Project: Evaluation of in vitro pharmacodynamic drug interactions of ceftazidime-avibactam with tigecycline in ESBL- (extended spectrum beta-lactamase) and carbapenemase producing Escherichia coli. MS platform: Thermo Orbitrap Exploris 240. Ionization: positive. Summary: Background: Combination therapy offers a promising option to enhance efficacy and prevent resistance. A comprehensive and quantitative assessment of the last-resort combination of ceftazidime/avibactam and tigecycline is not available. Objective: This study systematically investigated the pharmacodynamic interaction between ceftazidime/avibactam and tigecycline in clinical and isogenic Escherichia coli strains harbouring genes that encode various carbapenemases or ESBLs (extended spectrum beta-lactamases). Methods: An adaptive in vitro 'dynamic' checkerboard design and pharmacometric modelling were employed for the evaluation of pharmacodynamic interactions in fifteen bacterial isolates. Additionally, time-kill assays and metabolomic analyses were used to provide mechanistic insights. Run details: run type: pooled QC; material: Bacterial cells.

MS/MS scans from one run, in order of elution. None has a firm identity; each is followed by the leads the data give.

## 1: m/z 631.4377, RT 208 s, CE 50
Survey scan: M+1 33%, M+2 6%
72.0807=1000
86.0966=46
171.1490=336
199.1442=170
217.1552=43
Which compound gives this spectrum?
Tentative composition C30H59N6O8+. Likely class: Polypeptides.
Assigned peaks: 72.0807 C4H10N+ | 86.0966 C5H12N+ | 171.1490 C9H19N2O+ | 199.1442 C10H19N2O2+ | 217.1552 C10H21N2O3+
Ranked candidates for C15H29N3O4 [2M+H]+: 30% CC(C)C(N)C(=O)NC(C(=O)NC(C(=O)O)C(C)C)C(C)C | 70% other

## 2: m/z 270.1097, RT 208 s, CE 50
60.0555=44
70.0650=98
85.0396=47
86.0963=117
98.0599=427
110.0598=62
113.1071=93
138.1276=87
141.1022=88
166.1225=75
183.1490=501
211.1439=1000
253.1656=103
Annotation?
The ion is C11H17N4O2S+. The selected precursor is its M+1 isotope peak. The spectrum may be mixed.

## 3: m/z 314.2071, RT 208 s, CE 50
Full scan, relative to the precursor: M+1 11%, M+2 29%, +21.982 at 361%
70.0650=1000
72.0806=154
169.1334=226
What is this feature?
Tentatively Pro-Val-Val, CC(C)C(NC(=O)C(NC(=O)C1CCCN1)C(C)C)C(=O)O or a related isomer (C15H27N3O4, [M+H]+).
Assigned peaks: 70.0650 C4H8N+ | 72.0806 C4H10N+ | 169.1334 C9H17N2O+ (C6H11NO3 lost)
Ranked candidates for C15H27N3O4 [M+H]+: 67% Pro-Val-Val, CC(C)C(NC(=O)C(NC(=O)C1CCCN1)C(C)C)C(=O)O | 33% other

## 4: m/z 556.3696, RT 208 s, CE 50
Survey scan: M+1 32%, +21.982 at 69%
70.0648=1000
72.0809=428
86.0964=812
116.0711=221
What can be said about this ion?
Tentative composition C27H50N5O7+.
Assigned peaks: 70.0648 C4H8N+ | 72.0809 C4H10N+ | 86.0964 C5H12N+ | 116.0711 C5H10NO2+

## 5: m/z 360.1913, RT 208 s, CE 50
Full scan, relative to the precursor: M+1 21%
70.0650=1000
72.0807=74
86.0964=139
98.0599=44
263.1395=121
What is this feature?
Likely Pro-Pro-Phe, O=C(O)C(Cc1ccccc1)NC(=O)C1CCCN1C(=O)C1CCCN1 or a close isomer (C19H25N3O4, [M+H]+).
Assigned peaks: 70.0650 C4H8N+ | 72.0807 C4H10N+ | 86.0964 C5H12N+ | 98.0599 C5H8NO+ | 263.1395 C14H19N2O3+ (C5H7NO lost)
Ranked candidates for C19H25N3O4 [M+H]+: 73% Pro-Pro-Phe, O=C(O)C(Cc1ccccc1)NC(=O)C1CCCN1C(=O)C1CCCN1 | 27% other

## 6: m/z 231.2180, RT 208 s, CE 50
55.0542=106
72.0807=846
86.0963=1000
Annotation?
Fragments with one fitting formula: 86.0963 C5H12N+, 72.0807 C4H10N+. Commonly read as 86.0963 (leucine or isoleucine immonium), though other structures fit. Tentative formulas, best first: C11H27N4O+, score 0.35. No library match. The spectrum may be mixed.

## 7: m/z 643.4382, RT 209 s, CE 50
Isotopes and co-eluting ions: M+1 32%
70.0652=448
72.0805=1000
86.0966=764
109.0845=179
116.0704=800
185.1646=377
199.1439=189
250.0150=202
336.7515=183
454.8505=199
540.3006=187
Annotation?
Fragments with one fitting formula: 116.0704 C5H10NO2+, 86.0966 C5H12N+, 72.0805 C4H10N+, 70.0652 C4H8N+. Commonly read as 86.0966 (leucine or isoleucine immonium), 70.0652 (proline immonium), though other structures fit. No formula scored well. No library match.

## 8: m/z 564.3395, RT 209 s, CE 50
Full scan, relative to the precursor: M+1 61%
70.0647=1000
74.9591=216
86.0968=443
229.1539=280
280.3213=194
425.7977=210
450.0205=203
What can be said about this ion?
Fragments with one fitting formula: 86.0968 C5H12N+, 70.0647 C4H8N+. Commonly read as 86.0968 (leucine or isoleucine immonium), 70.0647 (proline immonium), though other structures fit. No formula scored well. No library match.
